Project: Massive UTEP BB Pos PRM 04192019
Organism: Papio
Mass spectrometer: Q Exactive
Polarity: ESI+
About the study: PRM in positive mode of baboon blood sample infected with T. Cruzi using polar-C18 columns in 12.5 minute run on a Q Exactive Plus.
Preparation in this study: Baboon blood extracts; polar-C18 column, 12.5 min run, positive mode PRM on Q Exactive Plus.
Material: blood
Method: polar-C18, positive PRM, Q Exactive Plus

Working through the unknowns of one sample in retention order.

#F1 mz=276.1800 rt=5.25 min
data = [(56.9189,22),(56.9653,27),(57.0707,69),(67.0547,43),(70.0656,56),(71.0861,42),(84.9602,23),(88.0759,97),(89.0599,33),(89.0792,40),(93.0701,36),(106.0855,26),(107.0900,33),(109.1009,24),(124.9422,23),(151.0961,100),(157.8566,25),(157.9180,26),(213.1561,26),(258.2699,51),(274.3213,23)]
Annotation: Ion formula probably C13H26NO5+. A better scan would help confirm this. Estimated probability 0.83.
Fragment ions: 151.0961 = C6H15O4+ | 109.1009 = C8H13+ | 93.0701 = C7H9+ | 89.0599 = C4H9O2+ | 71.0861 = C5H11+ | 67.0547 = C5H7+ | 57.0707 = C4H9+

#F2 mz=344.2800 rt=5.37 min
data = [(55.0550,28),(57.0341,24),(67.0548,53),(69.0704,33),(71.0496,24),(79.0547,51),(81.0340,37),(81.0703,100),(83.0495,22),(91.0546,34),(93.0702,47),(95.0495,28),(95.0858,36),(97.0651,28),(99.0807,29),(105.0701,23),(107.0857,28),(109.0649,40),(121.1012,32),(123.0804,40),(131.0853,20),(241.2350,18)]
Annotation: Ion formula probably C19H38NO4+. Estimated probability 0.90.
Fragment ions: 131.0853 = C10H11+ | 123.0804 = C8H11O+ | 121.1012 = C9H13+ | 109.0649 = C7H9O+ | 107.0857 = C8H11+ | 105.0701 = C8H9+ | 99.0807 = C6H11O+ | 97.0651 = C6H9O+ | 95.0858 = C7H11+ | 95.0495 = C6H7O+ | 93.0702 = C7H9+ | 91.0546 = C7H7+ | 83.0495 = C5H7O+ | 81.0703 = C6H9+ | 81.0340 = C5H5O+ | 79.0547 = C6H7+ | 71.0496 = C4H7O+ | 69.0704 = C5H9+ | 67.0548 = C5H7+ | 57.0341 = C3H5O+ | 55.0550 = C4H7+

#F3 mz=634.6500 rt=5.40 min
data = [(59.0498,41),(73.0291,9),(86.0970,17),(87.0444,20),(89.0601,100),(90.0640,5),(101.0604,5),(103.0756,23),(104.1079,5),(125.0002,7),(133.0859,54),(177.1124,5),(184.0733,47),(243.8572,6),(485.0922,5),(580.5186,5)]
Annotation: Low-mass fragments fit 104.1079 C5H14NO+, 89.0601 C4H9O2+, 87.0444 C4H7O2+, 86.0970 C5H12N+, 73.0291 C3H5O2+, 59.0498 C3H7O+. Commonly read as 89.0601 (polyethylene glycol unit), though other structures fit. No formula scored well. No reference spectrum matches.

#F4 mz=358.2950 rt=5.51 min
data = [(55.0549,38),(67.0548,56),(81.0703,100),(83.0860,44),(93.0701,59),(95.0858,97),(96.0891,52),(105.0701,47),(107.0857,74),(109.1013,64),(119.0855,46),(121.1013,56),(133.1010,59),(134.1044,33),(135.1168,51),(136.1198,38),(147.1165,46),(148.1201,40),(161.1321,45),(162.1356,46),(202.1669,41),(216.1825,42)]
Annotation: Ion formula probably C20H40NO4+. A better scan would help confirm this. Estimated probability 0.75.
Fragment ions: 161.1321 = C12H17+ | 147.1165 = C11H15+ | 135.1168 = C10H15+ | 133.1010 = C10H13+ | 121.1013 = C9H13+ | 119.0855 = C9H11+ | 109.1013 = C8H13+ | 107.0857 = C8H11+ | 105.0701 = C8H9+ | 95.0858 = C7H11+ | 93.0701 = C7H9+ | 83.0860 = C6H11+ | 81.0703 = C6H9+ | 67.0548 = C5H7+ | 55.0549 = C4H7+

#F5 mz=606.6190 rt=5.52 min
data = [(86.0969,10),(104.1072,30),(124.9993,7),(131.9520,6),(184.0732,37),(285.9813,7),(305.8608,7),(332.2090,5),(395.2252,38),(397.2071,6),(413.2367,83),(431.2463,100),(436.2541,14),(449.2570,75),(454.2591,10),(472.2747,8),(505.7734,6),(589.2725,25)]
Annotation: Low-mass fragments fit 104.1072 C5H14NO+, 86.0969 C5H12N+. Commonly read as 104.1072 (choline), though other structures fit. No formula scored well. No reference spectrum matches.

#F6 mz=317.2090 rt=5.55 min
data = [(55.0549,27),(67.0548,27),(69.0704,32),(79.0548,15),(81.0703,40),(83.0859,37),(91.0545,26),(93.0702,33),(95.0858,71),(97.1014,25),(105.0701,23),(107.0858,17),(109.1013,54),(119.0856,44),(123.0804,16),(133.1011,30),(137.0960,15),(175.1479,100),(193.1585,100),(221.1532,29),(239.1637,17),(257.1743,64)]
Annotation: Likely formula C20H28O3 ([M+H]+, ion C20H29O3+). A better scan would help confirm this. Estimated probability 0.76.
Fragment ions: 239.1637 = C14H23O3+ | 221.1532 = C14H21O2+ | 193.1585 = C13H21O+ | 175.1479 = C13H19+ | 137.0960 = C9H13O+ | 133.1011 = C10H13+ | 123.0804 = C8H11O+ | 119.0856 = C9H11+ | 109.1013 = C8H13+ | 107.0858 = C8H11+ | 105.0701 = C8H9+ | 97.1014 = C7H13+ | 95.0858 = C7H11+ | 93.0702 = C7H9+ | 91.0545 = C7H7+ | 83.0859 = C6H11+ | 81.0703 = C6H9+ | 79.0548 = C6H7+ | 69.0704 = C5H9+ | 67.0548 = C5H7+ | 55.0549 = C4H7+

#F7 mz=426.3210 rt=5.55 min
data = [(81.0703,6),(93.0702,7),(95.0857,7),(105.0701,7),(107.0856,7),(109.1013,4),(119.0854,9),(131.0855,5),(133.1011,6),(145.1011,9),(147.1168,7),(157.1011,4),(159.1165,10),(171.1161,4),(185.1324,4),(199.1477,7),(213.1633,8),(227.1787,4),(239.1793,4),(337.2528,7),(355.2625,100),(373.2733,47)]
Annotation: [M+NH4]+ of C24H40O5, probably Muricholic acid, CC(CCC(=O)O)C1CCC2C3C(O)C(O)C4CC(O)CCC4(C)C3CCC12C. Likely class: Steroids and steroid derivatives. Estimated probability 0.71.
Structure candidates for C24H40O5 [M+NH4]+, most likely first: Muricholic acid, CC(CCC(=O)O)C1CCC2C3C(O)C(O)C4CC(O)CCC4(C)C3CCC12C 0.71 | CC(CCC(=O)O)C1CCC2C3C(O)CC4CC(O)CCC4(C)C3C(O)CC12C 0.05 | something else 0.24
Fragment ions: 373.2733 = C24H37O3+ | 355.2625 = C24H35O2+ | 337.2528 = C24H33O+ | 227.1787 = C17H23+ | 213.1633 = C16H21+ | 199.1477 = C15H19+ | 185.1324 = C14H17+ | 159.1165 = C12H15+ | 157.1011 = C12H13+ | 147.1168 = C11H15+ | 145.1011 = C11H13+ | 133.1011 = C10H13+ | 131.0855 = C10H11+ | 119.0854 = C9H11+ | 109.1013 = C8H13+ | 107.0856 = C8H11+ | 105.0701 = C8H9+ | 95.0857 = C7H11+ | 93.0702 = C7H9+ | 81.0703 = C6H9+

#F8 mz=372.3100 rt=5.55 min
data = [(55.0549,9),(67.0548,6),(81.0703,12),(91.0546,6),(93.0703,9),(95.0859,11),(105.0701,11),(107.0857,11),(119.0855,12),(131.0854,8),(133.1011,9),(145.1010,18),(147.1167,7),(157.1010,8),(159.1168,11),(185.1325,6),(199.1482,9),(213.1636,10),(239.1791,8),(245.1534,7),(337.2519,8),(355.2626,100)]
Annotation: Ion formula probably C21H42NO4+. A better scan would help confirm this. Much of the strong signal is not assigned to this ion.

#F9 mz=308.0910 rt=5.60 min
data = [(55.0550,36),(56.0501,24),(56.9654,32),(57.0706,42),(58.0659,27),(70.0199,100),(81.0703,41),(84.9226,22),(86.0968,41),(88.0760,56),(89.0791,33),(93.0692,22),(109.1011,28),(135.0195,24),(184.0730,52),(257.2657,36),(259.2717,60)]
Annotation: Low-mass fragments fit 88.0760 C4H10NO+, 86.0968 C5H12N+, 81.0703 C6H9+, 58.0659 C3H8N+, 57.0706 C4H9+, 56.0501 C3H6N+, 55.0550 C4H7+. No formula scored well. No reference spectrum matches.

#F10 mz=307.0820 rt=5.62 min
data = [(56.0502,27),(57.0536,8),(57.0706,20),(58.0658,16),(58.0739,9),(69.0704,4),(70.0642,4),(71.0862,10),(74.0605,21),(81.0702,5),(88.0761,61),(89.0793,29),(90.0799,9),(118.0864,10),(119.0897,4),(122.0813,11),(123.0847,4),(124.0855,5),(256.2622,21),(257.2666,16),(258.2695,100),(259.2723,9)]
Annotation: Low-mass fragments fit 122.0813 C4H12NO3+, 118.0864 C5H12NO2+, 88.0761 C4H10NO+, 74.0605 C3H8NO+, 71.0862 C5H11+, 58.0658 C3H8N+, 57.0706 C4H9+, 56.0502 C3H6N+. No formula scored well. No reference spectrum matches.

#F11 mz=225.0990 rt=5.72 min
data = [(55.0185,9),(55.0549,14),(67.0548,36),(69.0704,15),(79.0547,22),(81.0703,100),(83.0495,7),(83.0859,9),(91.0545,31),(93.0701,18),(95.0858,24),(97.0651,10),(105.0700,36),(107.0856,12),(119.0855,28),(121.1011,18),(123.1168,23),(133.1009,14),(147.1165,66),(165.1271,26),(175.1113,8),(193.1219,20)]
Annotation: Low-mass fragments fit 107.0856 C8H11+, 105.0700 C8H9+, 95.0858 C7H11+, 93.0701 C7H9+, 91.0545 C7H7+, 83.0859 C6H11+, 81.0703 C6H9+, 79.0547 C6H7+, 69.0704 C5H9+, 67.0548 C5H7+, 55.0549 C4H7+, 55.0185 C3H3O+. Commonly read as 91.0545 (benzyl or tropylium), though other structures fit. No formula scored well. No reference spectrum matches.

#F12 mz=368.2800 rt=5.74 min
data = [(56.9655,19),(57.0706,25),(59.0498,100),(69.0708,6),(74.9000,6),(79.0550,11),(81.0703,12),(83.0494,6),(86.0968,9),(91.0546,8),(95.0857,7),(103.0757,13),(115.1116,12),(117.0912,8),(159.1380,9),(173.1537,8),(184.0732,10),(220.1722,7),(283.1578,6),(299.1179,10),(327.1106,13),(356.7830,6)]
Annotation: Ion formula probably C21H38NO4+. Estimated probability 0.87.
Fragment ions: 173.1537 = C10H21O2+ | 159.1380 = C9H19O2+ | 117.0912 = C6H13O2+ | 115.1116 = C7H15O+ | 103.0757 = C5H11O2+ | 95.0857 = C7H11+ | 91.0546 = C7H7+ | 86.0968 = C5H12N+ | 83.0494 = C5H7O+ | 81.0703 = C6H9+ | 79.0550 = C6H7+ | 69.0708 = C5H9+ | 59.0498 = C3H7O+ | 57.0706 = C4H9+

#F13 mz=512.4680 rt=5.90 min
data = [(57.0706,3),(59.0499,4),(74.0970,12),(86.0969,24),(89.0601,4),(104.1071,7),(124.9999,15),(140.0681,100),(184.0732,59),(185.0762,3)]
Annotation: Low-mass fragments fit 104.1071 C5H14NO+, 86.0969 C5H12N+, 74.0970 C4H12N+. No formula scored well. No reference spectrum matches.

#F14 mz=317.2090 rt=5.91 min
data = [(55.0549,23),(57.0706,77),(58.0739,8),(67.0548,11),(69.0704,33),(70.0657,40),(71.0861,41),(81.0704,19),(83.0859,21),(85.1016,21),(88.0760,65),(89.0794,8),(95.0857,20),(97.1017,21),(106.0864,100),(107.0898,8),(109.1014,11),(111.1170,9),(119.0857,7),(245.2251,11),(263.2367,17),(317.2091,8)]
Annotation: Low-mass fragments fit 119.0857 C9H11+, 111.1170 C8H15+, 109.1014 C8H13+, 106.0864 C4H12NO2+, 97.1017 C7H13+, 95.0857 C7H11+, 88.0760 C4H10NO+, 85.1016 C6H13+, 83.0859 C6H11+, 81.0704 C6H9+, 71.0861 C5H11+, 70.0657 C4H8N+, 69.0704 C5H9+, 67.0548 C5H7+, 57.0706 C4H9+, 55.0549 C4H7+. Commonly read as 70.0657 (proline immonium), though other structures fit. Formula candidates: C15H29N2O5+, score 0.44. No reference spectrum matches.

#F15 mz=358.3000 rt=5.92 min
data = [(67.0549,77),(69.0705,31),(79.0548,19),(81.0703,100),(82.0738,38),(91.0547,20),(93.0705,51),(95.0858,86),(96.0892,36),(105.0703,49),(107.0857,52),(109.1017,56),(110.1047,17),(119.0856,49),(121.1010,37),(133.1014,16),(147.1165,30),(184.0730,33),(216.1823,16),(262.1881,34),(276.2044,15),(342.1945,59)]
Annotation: Low-mass fragments fit 133.1014 C10H13+, 109.1017 C8H13+, 107.0857 C8H11+, 105.0703 C8H9+, 95.0858 C7H11+, 93.0705 C7H9+, 91.0547 C7H7+, 81.0703 C6H9+, 79.0548 C6H7+, 69.0705 C5H9+, 67.0549 C5H7+. Commonly read as 91.0547 (benzyl or tropylium), though other structures fit. No formula scored well. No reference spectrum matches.

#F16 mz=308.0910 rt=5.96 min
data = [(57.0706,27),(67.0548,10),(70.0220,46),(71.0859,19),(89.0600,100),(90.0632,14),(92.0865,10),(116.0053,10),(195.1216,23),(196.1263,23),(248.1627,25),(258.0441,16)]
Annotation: Composition C16H15NNaO4+; not identified further. This ion alone may not settle the call.

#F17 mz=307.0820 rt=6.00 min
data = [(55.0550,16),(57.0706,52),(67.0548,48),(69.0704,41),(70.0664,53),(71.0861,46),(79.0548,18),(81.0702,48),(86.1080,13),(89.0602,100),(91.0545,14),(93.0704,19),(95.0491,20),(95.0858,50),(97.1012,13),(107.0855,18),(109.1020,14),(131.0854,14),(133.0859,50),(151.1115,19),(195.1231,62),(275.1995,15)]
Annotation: Low-mass fragments fit 109.1020 C8H13+, 97.1012 C7H13+, 95.0858 C7H11+, 93.0704 C7H9+, 91.0545 C7H7+, 89.0602 C4H9O2+, 81.0702 C6H9+, 79.0548 C6H7+, 71.0861 C5H11+, 70.0664 C4H8N+, 69.0704 C5H9+, 67.0548 C5H7+, 57.0706 C4H9+, 55.0550 C4H7+. Commonly read as 89.0602 (polyethylene glycol unit), 70.0664 (proline immonium), though other structures fit. No formula scored well. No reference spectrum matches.

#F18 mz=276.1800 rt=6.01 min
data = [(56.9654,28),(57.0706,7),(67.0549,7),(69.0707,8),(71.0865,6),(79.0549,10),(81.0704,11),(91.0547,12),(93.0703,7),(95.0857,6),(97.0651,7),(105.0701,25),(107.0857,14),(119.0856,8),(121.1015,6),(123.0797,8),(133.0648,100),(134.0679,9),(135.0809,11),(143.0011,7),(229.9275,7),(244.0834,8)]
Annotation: Ion formula probably C13H26NO5+. A better scan would help confirm this. Estimated probability 0.79.
Fragment ions: 135.0809 = C9H11O+ | 133.0648 = C9H9O+ | 123.0797 = C8H11O+ | 121.1015 = C9H13+ | 119.0856 = C9H11+ | 107.0857 = C8H11+ | 105.0701 = C8H9+ | 97.0651 = C6H9O+ | 95.0857 = C7H11+ | 93.0703 = C7H9+ | 91.0547 = C7H7+ | 81.0704 = C6H9+ | 79.0549 = C6H7+ | 71.0865 = C5H11+ | 69.0707 = C5H9+ | 67.0549 = C5H7+ | 57.0706 = C4H9+

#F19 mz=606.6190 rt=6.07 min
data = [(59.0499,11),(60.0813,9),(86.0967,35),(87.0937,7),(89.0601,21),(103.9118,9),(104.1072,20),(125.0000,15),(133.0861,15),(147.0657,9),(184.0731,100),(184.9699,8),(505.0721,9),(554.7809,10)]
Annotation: Low-mass fragments fit 104.1072 C5H14NO+, 89.0601 C4H9O2+, 86.0967 C5H12N+, 60.0813 C3H10N+, 59.0499 C3H7O+. Commonly read as 104.1072 (choline), 89.0601 (polyethylene glycol unit), though other structures fit. No formula scored well. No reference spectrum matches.

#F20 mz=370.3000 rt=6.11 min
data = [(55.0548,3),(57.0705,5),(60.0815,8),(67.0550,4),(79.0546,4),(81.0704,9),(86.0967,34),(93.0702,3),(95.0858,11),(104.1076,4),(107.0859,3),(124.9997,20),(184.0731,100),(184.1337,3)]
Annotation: Low-mass fragments fit 95.0858 C7H11+, 86.0967 C5H12N+, 81.0704 C6H9+, 60.0815 C3H10N+. No formula scored well. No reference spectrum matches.

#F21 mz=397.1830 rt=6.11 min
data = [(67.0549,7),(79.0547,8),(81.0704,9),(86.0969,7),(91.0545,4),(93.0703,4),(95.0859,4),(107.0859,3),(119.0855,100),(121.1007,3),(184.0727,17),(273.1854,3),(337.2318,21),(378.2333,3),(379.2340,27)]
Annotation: Ion formula probably C18H30NaO8+.
Fragment ions: 119.0855 = C9H11+ | 81.0704 = C6H9+ | 79.0547 = C6H7+ | 67.0549 = C5H7+

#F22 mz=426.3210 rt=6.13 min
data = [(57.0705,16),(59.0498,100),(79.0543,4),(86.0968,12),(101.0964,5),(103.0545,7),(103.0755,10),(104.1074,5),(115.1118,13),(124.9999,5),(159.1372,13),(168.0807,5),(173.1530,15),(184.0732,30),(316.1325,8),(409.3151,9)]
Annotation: Likely formula C24H40O5 ([M+NH4]+, ion C24H44NO5+). A better scan would help confirm this. Estimated probability 0.87.
Fragment ions: 173.1530 = C10H21O2+ | 168.0807 = C12H10N+ | 159.1372 = C9H19O2+ | 115.1118 = C7H15O+ | 103.0755 = C5H11O2+ | 103.0545 = C8H7+ | 101.0964 = C6H13O+ | 59.0498 = C3H7O+ | 57.0705 = C4H9+
